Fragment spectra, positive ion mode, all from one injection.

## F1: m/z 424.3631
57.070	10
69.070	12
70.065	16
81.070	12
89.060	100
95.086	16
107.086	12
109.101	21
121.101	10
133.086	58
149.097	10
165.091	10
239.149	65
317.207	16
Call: Likely Laureth-5, CCCCCCCCCCCCOCCOCCOCCOCCOCCO or a close isomer (C22H46O6, [M+NH4]+). Likely class: Organooxygen compounds. Confidence 0.72. Observed at 369 s.
Annotated peaks: m/z 57.070 C4H9+; m/z 69.070 C5H9+; m/z 81.070 C6H9+; m/z 95.086 C7H11+; m/z 107.086 C8H11+; m/z 109.101 C8H13+; m/z 121.101 C9H13+; m/z 149.097 C10H13O+; m/z 165.091 C10H13O2+; m/z 239.149 C10H23O6+
Chance of each structure for C22H46O6 [M+NH4]+: Laureth-5, CCCCCCCCCCCCOCCOCCOCCOCCOCCO 0.14; CCCCCCCCCCC(C)OCCOCCOCCOCCOCCO 0.08; CCCCCCCCCC(CC)OCCOCCOCCOCCOCCO 0.05; none of these 0.73

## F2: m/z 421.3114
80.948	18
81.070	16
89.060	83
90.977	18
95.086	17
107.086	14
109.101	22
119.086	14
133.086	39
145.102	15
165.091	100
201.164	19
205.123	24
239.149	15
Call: Tentative composition C29H41O2+. This scan alone may not settle the call. Confidence 0.89. Observed at 367 s.
Annotated peaks: m/z 81.070 C6H9+; m/z 95.086 C7H11+; m/z 107.086 C8H11+; m/z 109.101 C8H13+; m/z 119.086 C9H11+; m/z 145.102 C11H13+; m/z 165.091 C10H13O2+; m/z 201.164 C15H21+; m/z 205.123 C13H17O2+
Chance of each structure: CC(C)=CCCC(C)=CC=CC(C)=CC=CC1(C)CCc2c(C)c(O)c(C)c(C)c2O1 as [M+H]+ 0.16; COc1cc(C)c(OC)c(CC=C(C)CC(O)C=C(C)CCC=C(C)C(O)CC=C(C)C)c1 as [M+H-2H2O]+ (in silico) 0.06; none of these 0.78

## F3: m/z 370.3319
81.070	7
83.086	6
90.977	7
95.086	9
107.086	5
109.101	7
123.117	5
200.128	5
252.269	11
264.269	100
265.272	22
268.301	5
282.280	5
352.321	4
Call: Tentatively the lipid Cer 22:1;O2 (C22H43NO3, [M+H]+). Confidence 0.64. Observed at 365 s.
Annotated peaks: m/z 81.070 C6H9+; m/z 83.086 C6H11+; m/z 95.086 C7H11+; m/z 107.086 C8H11+; m/z 109.101 C8H13+; m/z 123.117 C9H15+; m/z 200.128 C10H18NO3+; m/z 252.269 C17H34N+; m/z 264.269 C18H34N+; m/z 268.301 C18H38N+; m/z 282.280 C18H36NO+ loss of C4H8O2; m/z 352.321 C22H42NO2+ loss of H2O

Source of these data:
Source: Mus musculus
Instrument: Q Exactive
Preparation in this study: Feces extracted with cold 50% methanol (10 uL per mg), bead homogenized. UHPLC Kinetex C18, water/acetonitrile with 0.1% formic acid, 10 min gradient, Q Exactive, positive ESI, DDA.
Method: C18 positive mode DDA Q Exactive
Material: feces
Dataset: Maternal Infant Mouse Antibiotics
Repository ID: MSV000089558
